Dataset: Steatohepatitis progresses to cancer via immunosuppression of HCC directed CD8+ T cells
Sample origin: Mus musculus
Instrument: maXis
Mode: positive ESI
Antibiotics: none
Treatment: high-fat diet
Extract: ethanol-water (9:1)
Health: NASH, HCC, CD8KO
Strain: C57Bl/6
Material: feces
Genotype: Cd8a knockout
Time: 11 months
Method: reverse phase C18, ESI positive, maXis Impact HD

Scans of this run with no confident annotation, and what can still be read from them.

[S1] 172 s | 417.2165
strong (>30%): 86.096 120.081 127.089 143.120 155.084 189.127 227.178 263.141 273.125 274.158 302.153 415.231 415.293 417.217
Ion C21H29N4O5+, likely [M+H]+ of C21H28N4O5; structure open. This scan alone may not settle the call.
Assigned peaks: 417.217 C21H29N4O5+ (precursor); 302.153 C16H20N3O3+; 274.158 C15H20N3O2+; 273.125 C15H17N2O3+; 263.141 C14H19N2O3+; 227.178 C12H23N2O2+; 155.084 C7H11N2O2+; 143.120 C7H15N2O+; 127.089 C6H11N2O+; 120.081 C8H10N+; 86.096 C5H12N+
Chance of each structure for C21H28N4O5 [M+H]+: 0.11 NCC(=O)N1CCCC1C(=O)NC(Cc1ccccc1)C(=O)N1CCCC1C(=O)O (in silico); 0.89 not listed

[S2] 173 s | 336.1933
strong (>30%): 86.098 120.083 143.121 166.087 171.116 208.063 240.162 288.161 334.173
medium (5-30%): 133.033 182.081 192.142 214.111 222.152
Ion formula probably C17H26N3O4+.
Assigned peaks: 240.162 C13H22NO3+ (loss of C4H4N2O); 222.152 C13H20NO2+; 208.063 C10H10NO4+; 182.081 C9H12NO3+; 171.116 C8H15N2O2+; 166.087 C9H12NO2+; 143.121 C7H15N2O+; 120.083 C8H10N+; 86.098 C5H12N+
Chance of each structure for C17H25N3O4 [M+H]+: 0.31 Gly-Leu-Phe, CC(C)CC(NC(=O)CN)C(=O)NC(Cc1ccccc1)C(=O)O; 0.06 Leu-Gly-Phe, CC(C)CC(N)C(=O)NCC(=O)NC(Cc1ccccc1)C(=O)O; 0.04 Gly-Ile-Phe, CCC(C)C(NC(=O)CN)C(=O)NC(Cc1ccccc1)C(=O)O; 0.59 not listed

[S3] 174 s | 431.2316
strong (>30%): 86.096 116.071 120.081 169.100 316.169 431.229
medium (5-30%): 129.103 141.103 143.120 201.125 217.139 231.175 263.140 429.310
Ion formula probably C22H31N4O5+. This scan alone may not settle the call.
Assigned peaks: 431.229 C22H31N4O5+ (precursor); 316.169 C17H22N3O3+; 263.140 C14H19N2O3+; 201.125 C9H17N2O3+; 169.100 C8H13N2O2+; 143.120 C7H15N2O+; 141.103 C7H13N2O+; 129.103 C6H13N2O+; 120.081 C8H10N+; 116.071 C5H10NO2+; 86.096 C5H12N+

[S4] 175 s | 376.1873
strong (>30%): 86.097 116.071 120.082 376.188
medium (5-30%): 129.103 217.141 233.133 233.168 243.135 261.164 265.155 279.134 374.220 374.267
Ion formula probably C19H26N3O5+. This scan alone may not settle the call.
Assigned peaks: 376.188 C19H26N3O5+ (precursor); 279.134 C14H19N2O4+ (loss of C5H7NO); 265.155 C14H21N2O3+; 261.164 C15H21N2O2+; 243.135 C11H19N2O4+; 233.168 C14H21N2O+; 233.133 C18H17+; 129.103 C6H13N2O+; 120.082 C8H10N+; 116.071 C5H10NO2+; 86.097 C5H12N+

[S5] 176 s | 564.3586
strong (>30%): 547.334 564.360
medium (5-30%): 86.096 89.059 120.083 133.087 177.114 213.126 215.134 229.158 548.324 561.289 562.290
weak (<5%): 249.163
Ion formula probably C24H54NO13+.
Assigned peaks: 564.360 C24H54NO13+ (precursor); 547.334 C24H51O13+ (loss of NH3); 249.163 C19H21+; 229.158 C16H21O+; 177.114 C8H17O4+; 133.087 C6H13O3+; 89.059 C4H9O2+

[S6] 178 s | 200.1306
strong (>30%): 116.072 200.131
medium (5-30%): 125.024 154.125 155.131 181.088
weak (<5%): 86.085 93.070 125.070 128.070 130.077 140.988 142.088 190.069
Ion C10H18NO3+, likely [M+H]+ of C10H17NO3; structure open. This scan alone may not settle the call.
Assigned peaks: 200.131 C10H18NO3+ (precursor); 154.125 C9H16NO+ (loss of CH2O2); 142.088 C7H12NO2+ (loss of C3H6O); 128.070 C6H10NO2+ (loss of C4H8O); 116.072 C5H10NO2+ (loss of C5H8O); 93.070 C7H9+

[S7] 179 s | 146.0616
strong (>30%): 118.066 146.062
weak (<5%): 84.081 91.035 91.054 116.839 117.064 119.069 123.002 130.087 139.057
Ion formula probably C9H8NO+. Likely class: Indoles and derivatives. This scan alone may not settle the call.
Assigned peaks: 146.062 C9H8NO+ (precursor); 118.066 C8H8N+ (loss of CO); 91.054 C7H7+ (loss of C2HNO)

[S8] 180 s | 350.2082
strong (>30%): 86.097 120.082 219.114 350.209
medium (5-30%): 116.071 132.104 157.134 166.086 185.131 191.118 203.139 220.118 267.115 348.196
Ion C18H28N3O4+, likely [M+H]+ of C18H27N3O4; structure open.
Assigned peaks: 350.209 C18H28N3O4+ (precursor); 219.114 C12H15N2O2+; 203.139 C9H19N2O3+; 191.118 C11H15N2O+; 185.131 C9H17N2O2+; 166.086 C9H12NO2+; 157.134 C8H17N2O+; 132.104 C6H14NO2+; 120.082 C8H10N+; 116.071 C5H10NO2+; 86.097 C5H12N+
Chance of each structure for C18H27N3O4 [M+H]+: 0.14 Ala-Phe-Leu, CC(C)CC(NC(=O)C(Cc1ccccc1)NC(=O)C(C)N)C(=O)O; 0.12 Phe-Ala-Leu, CC(C)CC(NC(=O)C(C)NC(=O)C(N)Cc1ccccc1)C(=O)O; 0.06 Ala-Leu-Phe, CC(C)CC(NC(=O)C(C)N)C(=O)NC(Cc1ccccc1)C(=O)O; 0.06 Phe-Ala-Ile, CCC(C)C(NC(=O)C(C)NC(=O)C(N)Cc1ccccc1)C(=O)O; 0.05 Leu-Ala-Phe, CC(C)CC(N)C(=O)NC(C)C(=O)NC(Cc1ccccc1)C(=O)O; 0.57 not listed

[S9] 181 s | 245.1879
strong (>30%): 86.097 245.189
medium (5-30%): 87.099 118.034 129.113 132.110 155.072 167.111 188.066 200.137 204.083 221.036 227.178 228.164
Ion C12H25N2O3+, likely [M+H]+ of C12H24N2O3; structure open. Likely class: Carboxylic acids and derivatives.
Assigned peaks: 245.189 C12H25N2O3+ (precursor); 228.164 C12H22NO3+ (loss of NH3); 227.178 C12H23N2O2+ (loss of H2O); 86.097 C5H12N+

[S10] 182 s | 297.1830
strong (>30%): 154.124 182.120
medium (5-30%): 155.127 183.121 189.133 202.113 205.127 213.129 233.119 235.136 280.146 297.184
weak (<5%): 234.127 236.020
Ion formula probably C15H25N2O4+.
Assigned peaks: 297.184 C15H25N2O4+ (precursor); 235.136 C14H19O3+ (loss of CH6N2O); 233.119 C14H17O3+ (loss of CH8N2O); 182.120 C10H16NO2+; 154.124 C9H16NO+

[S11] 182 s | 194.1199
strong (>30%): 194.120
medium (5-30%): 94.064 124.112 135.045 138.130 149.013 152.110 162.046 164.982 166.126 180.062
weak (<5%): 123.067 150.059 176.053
Ion formula probably C11H16NO2+. This scan alone may not settle the call.

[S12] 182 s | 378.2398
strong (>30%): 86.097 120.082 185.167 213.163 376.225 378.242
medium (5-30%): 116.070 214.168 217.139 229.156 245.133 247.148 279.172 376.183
Tentatively Val-Leu-Phe, CC(C)CC(NC(=O)C(N)C(C)C)C(=O)NC(Cc1ccccc1)C(=O)O or a related isomer (C20H31N3O4, [M+H]+). Likely class: Polypeptides.
Assigned peaks: 378.242 C20H32N3O4+ (precursor); 279.172 C15H23N2O3+ (loss of C5H9NO); 229.156 C11H21N2O3+; 213.163 C11H21N2O2+; 185.167 C10H21N2O+; 120.082 C8H10N+; 116.070 C5H10NO2+; 86.097 C5H12N+
Chance of each structure for C20H31N3O4 [M+H]+: 0.15 Leu-Val-Phe, CC(C)CC(N)C(=O)NC(C(=O)NC(Cc1ccccc1)C(=O)O)C(C)C; 0.08 Ile-Val-Phe, CCC(C)C(N)C(=O)NC(C(=O)NC(Cc1ccccc1)C(=O)O)C(C)C; 0.05 Val-Ile-Phe, CCC(C)C(NC(=O)C(N)C(C)C)C(=O)NC(Cc1ccccc1)C(=O)O; 0.04 Val-Leu-Phe, CC(C)CC(NC(=O)C(N)C(C)C)C(=O)NC(Cc1ccccc1)C(=O)O; 0.68 not listed

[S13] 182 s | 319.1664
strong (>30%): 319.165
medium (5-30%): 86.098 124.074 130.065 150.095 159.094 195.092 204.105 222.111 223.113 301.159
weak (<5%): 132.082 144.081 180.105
Ion C17H23N2O4+, likely [M+H]+ of C17H22N2O4; structure open. This scan alone may not settle the call.
Assigned peaks: 319.165 C17H23N2O4+ (precursor); 301.159 C17H21N2O3+ (loss of H2O); 204.105 C12H14NO2+; 180.105 C10H14NO2+; 159.094 C10H11N2+; 144.081 C10H10N+; 132.082 C9H10N+; 130.065 C9H8N+; 86.098 C5H12N+
Chance of each structure for C17H22N2O4 [M+H]+: 0.10 CCc1c(Cc2[nH]c(C(=O)O)c(C)c2CC)[nH]c(C(=O)O)c1C; 0.90 not listed

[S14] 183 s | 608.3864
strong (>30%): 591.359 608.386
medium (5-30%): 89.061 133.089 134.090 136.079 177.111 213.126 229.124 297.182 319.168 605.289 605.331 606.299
Ion formula probably C26H58NO14+.
Assigned peaks: 608.386 C26H58NO14+ (precursor); 591.359 C26H55O14+ (loss of NH3); 319.168 C22H23O2+; 229.124 C15H17O2+; 89.061 C4H9O2+

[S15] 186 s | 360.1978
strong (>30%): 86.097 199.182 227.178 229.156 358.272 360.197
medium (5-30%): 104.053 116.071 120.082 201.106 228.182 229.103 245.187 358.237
Ion C16H30N3O4S+, likely [M+H]+ of C16H29N3O4S; structure open.
Assigned peaks: 360.197 C16H30N3O4S+ (precursor); 245.187 C12H25N2O3+; 229.156 C11H21N2O3+; 229.103 C10H17N2O2S+; 227.178 C12H23N2O2+; 201.106 C9H17N2OS+; 199.182 C11H23N2O+; 120.082 C8H10N+; 116.071 C5H10NO2+; 104.053 C4H10NS+; 86.097 C5H12N+
Chance of each structure for C16H29N3O4S [M+H]+: 0.15 Met-Pro-Ile, CCC(C)C(NC(=O)C1CCCN1C(=O)C(N)CCSC)C(=O)O; 0.05 Met-Pro-Leu, CSCCC(N)C(=O)N1CCCC1C(=O)NC(CC(C)C)C(=O)O; 0.80 not listed

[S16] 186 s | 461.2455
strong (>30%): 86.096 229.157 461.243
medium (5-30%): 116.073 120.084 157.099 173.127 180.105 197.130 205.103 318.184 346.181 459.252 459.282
Ion C20H37N4O6S+, likely [M+H]+ of C20H36N4O6S; structure open. Likely class: Carboxylic acids and derivatives. This scan alone may not settle the call.
Assigned peaks: 461.243 C20H37N4O6S+ (precursor); 229.157 C11H21N2O3+; 197.130 C10H17N2O2+; 157.099 C7H13N2O2+; 120.084 C5H14NS+; 116.073 C5H10NO2+; 86.096 C5H12N+
Chance of each structure for C20H36N4O6S [M+H]+: 0.10 CCC(C)C(NC(=O)C1CCCN1C(=O)C(CCSC)NC(=O)C(N)C(C)O)C(=O)O (in silico); 0.05 CSCCC(NC(=O)C(N)C(C)O)C(=O)N1CCCC1C(=O)NC(CC(C)C)C(=O)O (in silico); 0.85 not listed

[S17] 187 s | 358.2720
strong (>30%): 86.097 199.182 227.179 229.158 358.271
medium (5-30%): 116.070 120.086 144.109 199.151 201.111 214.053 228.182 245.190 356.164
Ion C18H36N3O4+, likely [M+H]+ of C18H35N3O4; structure open. This scan alone may not settle the call.
Assigned peaks: 358.271 C18H36N3O4+ (precursor); 199.182 C11H23N2O+; 199.151 C15H19+; 116.070 C5H10NO2+; 86.097 C5H12N+

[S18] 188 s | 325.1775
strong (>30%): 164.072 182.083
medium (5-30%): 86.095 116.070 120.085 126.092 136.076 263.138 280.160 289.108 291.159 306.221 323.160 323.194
Ion formula probably C16H25N2O5+. Another ion of the same compound would help confirm this.
Assigned peaks: 280.160 C15H22NO4+ (loss of CH3NO); 182.083 C9H12NO3+; 164.072 C9H10NO2+; 136.076 C8H10NO+; 126.092 C7H12NO+; 116.070 C5H10NO2+

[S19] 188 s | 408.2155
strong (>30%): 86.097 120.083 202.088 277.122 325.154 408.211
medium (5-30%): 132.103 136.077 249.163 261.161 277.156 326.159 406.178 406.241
Ion formula C20H30N3O6+; adduct and structure open. This scan alone may not settle the call.
Assigned peaks: 408.211 C20H30N3O6+ (precursor); 277.156 C15H21N2O3+; 261.161 C15H21N2O2+; 202.088 C12H12NO2+; 136.077 C8H10NO+; 132.103 C6H14NO2+; 120.083 C8H10N+; 86.097 C5H12N+
Chance of each structure for C20H29N3O6 [M+H]+: 0.05 Glu-Phe-Leu, CC(C)CC(NC(=O)C(Cc1ccccc1)NC(=O)C(N)CCC(=O)O)C(=O)O; 0.05 Phe-Glu-Ile, CCC(C)C(NC(=O)C(CCC(=O)O)NC(=O)C(N)Cc1ccccc1)C(=O)O; 0.03 Glu-Phe-Ile, CCC(C)C(NC(=O)C(Cc1ccccc1)NC(=O)C(N)CCC(=O)O)C(=O)O; 0.87 not listed

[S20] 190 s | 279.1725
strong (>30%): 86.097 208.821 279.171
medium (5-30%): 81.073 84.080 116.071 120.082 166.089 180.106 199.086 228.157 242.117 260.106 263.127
Ion C15H23N2O3+, likely [M+H]+ of C15H22N2O3; structure open. Likely class: Carboxylic acids and derivatives.
Assigned peaks: 279.171 C15H23N2O3+ (precursor); 199.086 C12H11N2O+ (loss of C3H12O2); 166.089 C9H12NO2+; 120.082 C8H10N+; 116.071 C5H10NO2+; 86.097 C5H12N+; 84.080 C5H10N+
Chance of each structure for C15H22N2O3 [M+H]+: 0.34 H-Ile-Phe, CCC(C)C(N)C(=O)NC(Cc1ccccc1)C(=O)O; 0.05 H-Leu-Phe-OH, CC(C)CC(N)C(=O)NC(Cc1ccccc1)C(=O)O; 0.61 not listed

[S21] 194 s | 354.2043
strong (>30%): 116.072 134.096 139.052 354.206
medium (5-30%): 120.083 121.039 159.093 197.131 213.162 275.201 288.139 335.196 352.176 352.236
Ion C17H28N3O5+, likely [M+H]+ of C17H27N3O5; structure open. Likely class: Carboxylic acids and derivatives. This scan alone may not settle the call.
Assigned peaks: 354.206 C17H28N3O5+ (precursor); 288.139 C15H18N3O3+ (loss of C2H10O2); 213.162 C11H21N2O2+; 197.131 C10H17N2O2+; 159.093 C10H11N2+; 139.052 C6H7N2O2+; 134.096 C9H12N+; 121.039 C6H5N2O+; 120.083 C8H10N+; 116.072 C5H10NO2+
Chance of each structure for C17H27N3O5 [M+H]+: 0.10 CCC(C)C(NC(=O)C1CCCN1C=O)C(=O)N1CCCC1C(=O)O (in silico); 0.05 CC(C)CC(NC(=O)C1CCCN1C=O)C(=O)N1CCCC1C(=O)O (in silico); 0.85 not listed

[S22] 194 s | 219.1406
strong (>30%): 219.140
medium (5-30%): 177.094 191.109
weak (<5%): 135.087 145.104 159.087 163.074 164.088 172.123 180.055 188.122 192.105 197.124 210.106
Ion formula probably C14H19O2+. This scan alone may not settle the call.
Assigned peaks: 219.140 C14H19O2+ (precursor); 191.109 C12H15O2+ (loss of C2H4); 177.094 C11H13O2+ (loss of C3H6); 145.104 C11H13+ (loss of C3H6O2)
Chance of each structure for C14H18O2 [M+H]+: 0.10 2,2,7,7-tetramethyl-3,6-dihydrofuro[3,2-g][1]benzofuran, CC1(C)Cc2ccc3c(c2O1)OC(C)(C)C3; 0.04 3,8-dimethyl-2,3,4,7,8,9-hexahydropyrano[2,3-g]chromene, CC1COc2cc3c(cc2C1)OCC(C)C3; 0.03 2,2-dimethyl-7-(2-methylprop-2-enoxy)-3H-1-benzofuran, C=C(C)COc1cccc2c1OC(C)(C)C2; 0.83 not listed

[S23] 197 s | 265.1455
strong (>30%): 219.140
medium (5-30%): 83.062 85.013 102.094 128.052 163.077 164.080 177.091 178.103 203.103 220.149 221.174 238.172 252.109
Ion formula probably C15H21O4+.
Assigned peaks: 219.140 C14H19O2+ (loss of CH2O2); 177.091 C11H13O2+ (loss of C4H8O2); 163.077 C10H11O2+

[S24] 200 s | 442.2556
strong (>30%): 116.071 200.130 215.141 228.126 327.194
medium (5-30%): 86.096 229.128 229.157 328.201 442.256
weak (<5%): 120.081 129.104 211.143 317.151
Tentatively COC(=O)CCC(=O)NC(CC(C)C)C(=O)NC(C(=O)N1CCCC1C(=O)O)C(C)C or a related isomer (C21H35N3O7, [M+H]+). Likely class: Carboxylic acids and derivatives.
Assigned peaks: 442.256 C21H36N3O7+ (precursor); 327.194 C16H27N2O5+; 229.157 C11H21N2O3+; 228.126 C11H18NO4+; 215.141 C10H19N2O3+; 200.130 C10H18NO3+; 129.104 C6H13N2O+; 120.081 C8H10N+; 116.071 C5H10NO2+; 86.096 C5H12N+
Chance of each structure for C21H35N3O7 [M+H]+: 0.11 COC(=O)CCC(=O)NC(CC(C)C)C(=O)NC(C(=O)N1CCCC1C(=O)O)C(C)C; 0.03 CC(C)CC(NC(=O)CCCC(=O)O)C(=O)NC(C(=O)N1CCCC1C(=O)O)C(C)C (in silico); 0.86 not listed

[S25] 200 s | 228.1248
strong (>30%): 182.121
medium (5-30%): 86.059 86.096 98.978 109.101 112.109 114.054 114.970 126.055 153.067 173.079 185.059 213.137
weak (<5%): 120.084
Ion C11H18NO4+, likely [M+H]+ of C11H17NO4; structure open. This scan alone may not settle the call.
Assigned peaks: 182.121 C10H16NO2+ (loss of CH2O2); 126.055 C6H8NO2+; 109.101 C8H13+; 86.096 C5H12N+; 86.059 C4H8NO+
Chance of each structure for C11H17NO4 [M+H]+: 0.11 2-(2,6-dioxopiperidin-1-yl)-4-methylpentanoic acid, CC(C)CC(C(=O)O)N1C(=O)CCCC1=O; 0.10 2-(2,6-dioxopiperidin-1-yl)-3-methylpentanoic acid, CCC(C)C(C(=O)O)N1C(=O)CCCC1=O; 0.06 2-(2,6-dioxopiperidin-1-yl)hexanoic acid, CCCCC(C(=O)O)N1C(=O)CCCC1=O; 0.73 not listed

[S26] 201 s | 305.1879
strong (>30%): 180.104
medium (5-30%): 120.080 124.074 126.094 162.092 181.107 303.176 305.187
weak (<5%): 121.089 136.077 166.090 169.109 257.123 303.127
Ion formula probably C17H25N2O3+. This scan alone may not settle the call.
Assigned peaks: 305.187 C17H25N2O3+ (precursor); 180.104 C10H14NO2+; 162.092 C10H12NO+; 120.080 C8H10N+

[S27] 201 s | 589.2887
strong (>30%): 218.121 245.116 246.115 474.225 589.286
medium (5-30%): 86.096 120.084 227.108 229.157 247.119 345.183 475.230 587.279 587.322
Ion C29H41N4O9+, likely [M+H]+ of C29H40N4O9; structure open.
Assigned peaks: 589.286 C29H41N4O9+ (precursor); 474.225 C24H32N3O7+; 246.115 C14H16NO3+; 245.116 C10H17N2O5+; 229.157 C11H21N2O3+; 227.108 C15H15O2+; 218.121 C13H16NO2+; 86.096 C5H12N+

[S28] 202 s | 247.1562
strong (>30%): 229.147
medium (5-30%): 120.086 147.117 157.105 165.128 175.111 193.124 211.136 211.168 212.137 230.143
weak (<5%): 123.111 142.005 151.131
Ion formula probably C12H23O5+. This scan alone may not settle the call.
Assigned peaks: 229.147 C12H21O4+ (loss of H2O); 211.136 C12H19O3+ (loss of 2 H2O); 193.124 C12H17O2+ (loss of 3 H2O); 175.111 C12H15O+ (loss of H8O4); 165.128 C11H17O+ (loss of CH6O4); 147.117 C11H15+

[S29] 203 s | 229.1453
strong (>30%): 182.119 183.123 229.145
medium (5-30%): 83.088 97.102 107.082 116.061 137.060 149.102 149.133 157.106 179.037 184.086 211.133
Ion formula probably C12H21O4+. This scan alone may not settle the call. Some main peaks are unassigned, so the spectrum may be mixed.
